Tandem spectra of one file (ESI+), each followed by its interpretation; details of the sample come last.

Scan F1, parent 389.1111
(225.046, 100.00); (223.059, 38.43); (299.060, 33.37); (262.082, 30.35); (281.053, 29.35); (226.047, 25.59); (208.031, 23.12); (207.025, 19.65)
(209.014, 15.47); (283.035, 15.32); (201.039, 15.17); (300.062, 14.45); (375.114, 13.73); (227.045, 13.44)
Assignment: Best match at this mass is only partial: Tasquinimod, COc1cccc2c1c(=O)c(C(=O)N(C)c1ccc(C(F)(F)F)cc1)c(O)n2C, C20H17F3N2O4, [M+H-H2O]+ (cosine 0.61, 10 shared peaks). RT = 6.5 min

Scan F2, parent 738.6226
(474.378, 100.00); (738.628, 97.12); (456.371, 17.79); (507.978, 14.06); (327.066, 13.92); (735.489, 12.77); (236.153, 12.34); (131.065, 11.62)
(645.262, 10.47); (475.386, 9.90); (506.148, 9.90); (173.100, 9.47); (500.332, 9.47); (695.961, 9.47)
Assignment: Tentative composition C44H84NO7+. RT = 6.7 min.
Annotated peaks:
  738.628 C44H84NO7+ precursor
  474.378 C26H52NO6+
  456.371 C26H50NO5+

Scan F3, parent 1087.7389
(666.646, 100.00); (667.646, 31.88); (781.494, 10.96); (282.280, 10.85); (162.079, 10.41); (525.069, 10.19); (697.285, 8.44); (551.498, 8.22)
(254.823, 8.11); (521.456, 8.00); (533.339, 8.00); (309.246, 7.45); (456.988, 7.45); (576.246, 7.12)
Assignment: Tentative composition C54H108N2O17P+. RT = 7.7 min.
Structure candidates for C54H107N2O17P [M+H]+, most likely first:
  ZGL1, CCCCCCCCCCCCCCCCCCCCCCC(O)C(=O)NC(COP(=O)(O)OC1C(O)C(O)C(O)C(O)C1OC1OC(CO)C(O)C(O)C1N)C(O)C(O)CCCCCCCCCCCCCC (18%)
  none of these (82%)
Annotated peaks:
  282.280 C18H36NO+

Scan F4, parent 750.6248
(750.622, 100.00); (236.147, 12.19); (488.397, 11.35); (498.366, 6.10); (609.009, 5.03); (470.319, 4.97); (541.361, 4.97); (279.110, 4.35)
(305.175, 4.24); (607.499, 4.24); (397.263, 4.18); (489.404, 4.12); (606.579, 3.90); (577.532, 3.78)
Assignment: Tentative composition C45H84NO7+. RT = 8.0 min

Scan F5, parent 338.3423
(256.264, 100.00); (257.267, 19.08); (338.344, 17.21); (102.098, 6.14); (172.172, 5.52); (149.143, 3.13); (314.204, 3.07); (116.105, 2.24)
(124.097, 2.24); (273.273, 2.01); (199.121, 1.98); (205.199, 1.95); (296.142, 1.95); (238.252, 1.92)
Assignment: Tentatively N-cyclohexylhexadecanamide, CCCCCCCCCCCCCCCC(=O)NC1CCCCC1 or a related isomer (C22H43NO, [M+H]+). A better scan would help confirm this. RT = 8.3 min.
Structure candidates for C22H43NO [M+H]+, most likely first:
  N-cyclohexylhexadecanamide, CCCCCCCCCCCCCCCC(=O)NC1CCCCC1 (67%)
  none of these (33%)
Annotated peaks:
  338.344 C22H44NO+ precursor
  256.264 C16H34NO+ (C6H10 lost)

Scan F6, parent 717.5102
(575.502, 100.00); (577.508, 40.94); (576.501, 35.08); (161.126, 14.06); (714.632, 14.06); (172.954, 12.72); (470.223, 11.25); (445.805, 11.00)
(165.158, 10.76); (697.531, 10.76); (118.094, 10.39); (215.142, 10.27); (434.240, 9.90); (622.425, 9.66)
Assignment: Tentative composition C39H74O9P+. A better scan would help confirm this. RT = 8.4 min.
Structure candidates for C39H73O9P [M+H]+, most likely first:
  CCCCCCC=CCCCCCCCCCC(=O)OC(COC(=O)CCCCCCCC=CCCCCCC)COP(=O)(O)OCCO (23%)
  Phosphatidyl ethanol, CCCCCCC=CCCCCCCCC(=O)OC(COC(=O)CCCCCCCC=CCCCCCCCC)COP(=O)(O)OCCO (19%)
  none of these (58%)
Annotated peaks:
  575.502 C37H67O4+ (C2H7O5P lost)
  215.142 C15H19O+

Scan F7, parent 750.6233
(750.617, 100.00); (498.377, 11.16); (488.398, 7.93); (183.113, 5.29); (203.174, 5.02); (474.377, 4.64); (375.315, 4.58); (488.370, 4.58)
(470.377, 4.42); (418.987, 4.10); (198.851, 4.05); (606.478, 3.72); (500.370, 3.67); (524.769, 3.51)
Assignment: Tentative composition C45H84NO7+. RT = 8.0 min

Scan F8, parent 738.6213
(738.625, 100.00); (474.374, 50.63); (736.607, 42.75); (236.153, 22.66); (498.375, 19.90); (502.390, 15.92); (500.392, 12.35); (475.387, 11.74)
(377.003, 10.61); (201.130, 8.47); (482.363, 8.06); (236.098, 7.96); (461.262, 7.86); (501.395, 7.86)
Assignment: Tentative composition C44H84NO7+. RT = 7.2 min

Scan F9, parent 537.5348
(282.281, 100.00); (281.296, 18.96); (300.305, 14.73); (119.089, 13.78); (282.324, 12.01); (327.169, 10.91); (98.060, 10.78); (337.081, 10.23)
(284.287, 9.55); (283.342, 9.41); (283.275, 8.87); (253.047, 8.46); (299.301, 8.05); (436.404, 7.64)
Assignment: Tentative composition C34H69N2O2+. RT = 8.3 min

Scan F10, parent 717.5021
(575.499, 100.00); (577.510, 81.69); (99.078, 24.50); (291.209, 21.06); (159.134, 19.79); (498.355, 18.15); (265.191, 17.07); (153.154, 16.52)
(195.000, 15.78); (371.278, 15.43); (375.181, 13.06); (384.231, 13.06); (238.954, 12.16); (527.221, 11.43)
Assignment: Tentative composition C39H74O9P+. A better scan would help confirm this. RT = 8.4 min.
Structure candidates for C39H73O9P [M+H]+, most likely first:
  CCCCCCC=CCCCCCCCCCC(=O)OC(COC(=O)CCCCCCCC=CCCCCCC)COP(=O)(O)OCCO (23%)
  Phosphatidyl ethanol, CCCCCCC=CCCCCCCCC(=O)OC(COC(=O)CCCCCCCC=CCCCCCCCC)COP(=O)(O)OCCO (19%)
  none of these (58%)
Annotated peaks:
  375.181 C21H27O6+
  371.278 C21H39O5+
  265.191 C13H30O3P+

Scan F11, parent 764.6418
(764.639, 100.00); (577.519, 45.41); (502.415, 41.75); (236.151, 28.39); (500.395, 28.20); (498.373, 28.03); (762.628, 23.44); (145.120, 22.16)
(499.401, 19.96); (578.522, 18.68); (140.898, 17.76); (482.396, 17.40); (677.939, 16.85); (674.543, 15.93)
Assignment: No annotation. RT = 7.4 min

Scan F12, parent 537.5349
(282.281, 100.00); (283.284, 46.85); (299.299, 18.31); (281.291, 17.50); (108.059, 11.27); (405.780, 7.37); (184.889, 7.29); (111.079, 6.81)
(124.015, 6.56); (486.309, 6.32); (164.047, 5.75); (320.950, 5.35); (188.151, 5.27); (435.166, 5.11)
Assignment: Ranked ion formulas (unconfirmed): C34H69N2O2+ (score 0.12, explains 41%). RT = 8.4 min

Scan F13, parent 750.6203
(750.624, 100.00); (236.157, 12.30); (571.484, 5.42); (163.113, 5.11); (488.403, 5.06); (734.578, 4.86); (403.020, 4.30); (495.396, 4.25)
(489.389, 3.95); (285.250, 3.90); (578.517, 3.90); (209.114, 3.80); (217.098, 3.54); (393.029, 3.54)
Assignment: Tentative composition C45H84NO7+. A better scan would help confirm this. RT = 8.1 min

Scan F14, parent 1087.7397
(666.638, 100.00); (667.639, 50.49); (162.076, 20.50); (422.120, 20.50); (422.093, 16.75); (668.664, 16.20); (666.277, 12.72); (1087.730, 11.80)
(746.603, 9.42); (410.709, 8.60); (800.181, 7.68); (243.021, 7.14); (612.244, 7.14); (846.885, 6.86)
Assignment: Tentative composition C54H108N2O17P+. RT = 8.0 min.
Structure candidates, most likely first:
  ZGL1, CCCCCCCCCCCCCCCCCCCCCCC(O)C(=O)NC(COP(=O)(O)OC1C(O)C(O)C(O)C(O)C1OC1OC(CO)C(O)C(O)C1N)C(O)C(O)CCCCCCCCCCCCCC as [M+H]+ (18%)
  MIPC t18:0/24:1, CCCCCCCCC=CCCCCCCCCCCCCCC(=O)NC(COP(=O)(O)OC1C(O)C(O)C(O)C(O)C1OC1OC(CO)C(O)C(O)C1O)C(O)C(O)CCCCCCCCCCCCCC as [M+NH4]+ (4%)
  none of these (78%)
Annotated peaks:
  1087.730 C54H108N2O17P+ precursor
  746.603 C42H85NO7P+
  668.664 C46H86NO+
  666.638 C42H84NO4+
  666.277 C25H49NO17P+
  162.076 C6H12NO4+

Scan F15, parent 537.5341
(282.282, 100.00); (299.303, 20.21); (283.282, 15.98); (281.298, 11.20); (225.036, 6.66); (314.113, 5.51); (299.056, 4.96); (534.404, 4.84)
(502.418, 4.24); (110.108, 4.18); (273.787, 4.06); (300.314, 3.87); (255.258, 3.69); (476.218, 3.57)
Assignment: Tentative composition C34H69N2O2+. The call may need more than this one scan. RT = 8.4 min

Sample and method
Instrument: maXis
Sample metadata: run type: blank; method: reverse phase C18, ESI positive, maXis Q-TOF
Title: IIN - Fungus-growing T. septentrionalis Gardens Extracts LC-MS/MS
